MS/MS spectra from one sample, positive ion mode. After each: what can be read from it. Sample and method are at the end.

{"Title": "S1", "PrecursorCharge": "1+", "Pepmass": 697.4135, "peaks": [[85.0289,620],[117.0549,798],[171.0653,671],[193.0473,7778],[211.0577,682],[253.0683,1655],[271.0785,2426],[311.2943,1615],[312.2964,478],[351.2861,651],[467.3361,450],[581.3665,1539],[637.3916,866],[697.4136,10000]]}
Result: By mass alone: 117.0549 C5H9O3+, 85.0289 C4H5O2+. It comes off at 8.2 min.

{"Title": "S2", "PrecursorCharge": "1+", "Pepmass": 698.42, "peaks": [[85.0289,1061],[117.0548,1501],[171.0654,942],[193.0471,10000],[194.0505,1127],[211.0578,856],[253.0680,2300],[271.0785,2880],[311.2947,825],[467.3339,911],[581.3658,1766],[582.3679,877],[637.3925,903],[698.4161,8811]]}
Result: By mass alone: 117.0548 C5H9O3+, 85.0289 C4H5O2+. It comes off at 8.2 min.

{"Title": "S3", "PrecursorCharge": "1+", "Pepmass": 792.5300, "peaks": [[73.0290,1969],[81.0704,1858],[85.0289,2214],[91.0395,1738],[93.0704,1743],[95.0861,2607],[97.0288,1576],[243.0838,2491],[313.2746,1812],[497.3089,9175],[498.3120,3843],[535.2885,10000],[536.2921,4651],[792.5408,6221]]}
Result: By mass alone: 97.0288 C5H5O2+, 95.0861 C7H11+, 93.0704 C7H9+, 91.0395 C3H7O3+, 85.0289 C4H5O2+, 81.0704 C6H9+, 73.0290 C3H5O2+. It comes off at 8.5 min.

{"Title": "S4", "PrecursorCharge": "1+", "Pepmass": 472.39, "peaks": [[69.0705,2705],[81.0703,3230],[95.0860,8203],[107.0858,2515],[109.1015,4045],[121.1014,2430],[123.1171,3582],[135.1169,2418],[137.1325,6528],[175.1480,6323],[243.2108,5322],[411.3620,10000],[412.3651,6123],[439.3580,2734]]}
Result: By mass alone: 137.1325 C10H17+, 135.1169 C10H15+, 123.1171 C9H15+, 109.1015 C8H13+, 107.0858 C8H11+, 95.0860 C7H11+, 81.0703 C6H9+, 69.0705 C5H9+. It comes off at 8.8 min.

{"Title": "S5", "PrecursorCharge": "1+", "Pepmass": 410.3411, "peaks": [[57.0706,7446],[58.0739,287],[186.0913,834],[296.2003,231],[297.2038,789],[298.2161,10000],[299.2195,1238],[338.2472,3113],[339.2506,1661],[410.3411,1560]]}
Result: By mass alone: 57.0706 C4H9+. It comes off at 8.8 min.

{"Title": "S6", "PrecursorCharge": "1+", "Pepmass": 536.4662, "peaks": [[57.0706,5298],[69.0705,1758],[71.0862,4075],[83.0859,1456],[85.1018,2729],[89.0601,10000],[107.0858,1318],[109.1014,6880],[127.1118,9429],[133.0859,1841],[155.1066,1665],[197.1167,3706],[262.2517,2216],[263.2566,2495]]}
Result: By mass alone: 155.1066 C9H15O2+, 127.1118 C8H15O+, 109.1014 C8H13+, 107.0858 C8H11+, 89.0601 C4H9O2+, 85.1018 C6H13+, 83.0859 C6H11+, 71.0862 C5H11+, 69.0705 C5H9+, 57.0706 C4H9+. It comes off at 8.9 min.

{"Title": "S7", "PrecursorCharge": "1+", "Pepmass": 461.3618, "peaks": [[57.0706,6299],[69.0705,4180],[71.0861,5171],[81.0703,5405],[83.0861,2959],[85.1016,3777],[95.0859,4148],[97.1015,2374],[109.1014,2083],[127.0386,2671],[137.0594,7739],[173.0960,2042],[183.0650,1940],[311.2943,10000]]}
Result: By mass alone: 109.1014 C8H13+, 97.1015 C7H13+, 95.0859 C7H11+, 85.1016 C6H13+, 83.0861 C6H11+, 81.0703 C6H9+, 71.0861 C5H11+, 69.0705 C5H9+. It comes off at 9.0 min.

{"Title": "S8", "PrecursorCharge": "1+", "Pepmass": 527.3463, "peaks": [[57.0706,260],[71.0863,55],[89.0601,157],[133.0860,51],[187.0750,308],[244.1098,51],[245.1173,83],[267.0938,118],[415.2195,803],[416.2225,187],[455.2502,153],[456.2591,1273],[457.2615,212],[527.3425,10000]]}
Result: By mass alone: 89.0601 C4H9O2+, 57.0706 C4H9+. It comes off at 9.3 min.

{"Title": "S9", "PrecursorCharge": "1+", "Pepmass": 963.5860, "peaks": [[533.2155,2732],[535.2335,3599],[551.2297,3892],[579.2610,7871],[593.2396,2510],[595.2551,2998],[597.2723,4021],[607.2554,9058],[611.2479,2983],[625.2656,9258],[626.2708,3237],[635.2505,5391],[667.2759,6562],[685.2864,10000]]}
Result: No annotation. It comes off at 9.5 min.

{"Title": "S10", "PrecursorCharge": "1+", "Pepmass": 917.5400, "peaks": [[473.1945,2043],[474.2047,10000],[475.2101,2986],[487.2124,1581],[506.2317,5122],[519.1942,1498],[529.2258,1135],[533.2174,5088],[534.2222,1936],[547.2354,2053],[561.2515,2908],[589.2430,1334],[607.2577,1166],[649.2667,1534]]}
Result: Unassigned. It comes off at 9.6 min.

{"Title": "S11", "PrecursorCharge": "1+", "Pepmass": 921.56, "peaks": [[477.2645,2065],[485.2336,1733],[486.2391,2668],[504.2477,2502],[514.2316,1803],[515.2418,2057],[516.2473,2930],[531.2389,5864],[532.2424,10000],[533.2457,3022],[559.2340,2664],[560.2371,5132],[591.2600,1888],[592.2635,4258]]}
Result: Ion formula probably C55H75N4O8+. What was isolated is the M+2 isotope of that ion. It comes off at 10.6 min.

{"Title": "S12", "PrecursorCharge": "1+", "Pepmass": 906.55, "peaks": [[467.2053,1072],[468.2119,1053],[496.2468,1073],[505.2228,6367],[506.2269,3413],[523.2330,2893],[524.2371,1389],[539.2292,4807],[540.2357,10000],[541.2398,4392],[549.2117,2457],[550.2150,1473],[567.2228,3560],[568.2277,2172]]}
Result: Unknown. It comes off at 10.7 min.

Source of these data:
Source: Euphorbiaceae
MS platform: Q-Exactive Plus
Preparation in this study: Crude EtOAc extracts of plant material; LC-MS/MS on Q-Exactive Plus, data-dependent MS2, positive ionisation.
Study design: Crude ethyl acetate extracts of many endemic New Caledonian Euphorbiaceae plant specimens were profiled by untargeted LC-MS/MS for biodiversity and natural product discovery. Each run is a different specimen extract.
Material: plant crude extract
Setting: New Caledonia
Extract: ethyl acetate
Method: Q-Exactive Plus, ddMS2, positive mode
Project: New Caledonian Euphorbiaceae part2
MassIVE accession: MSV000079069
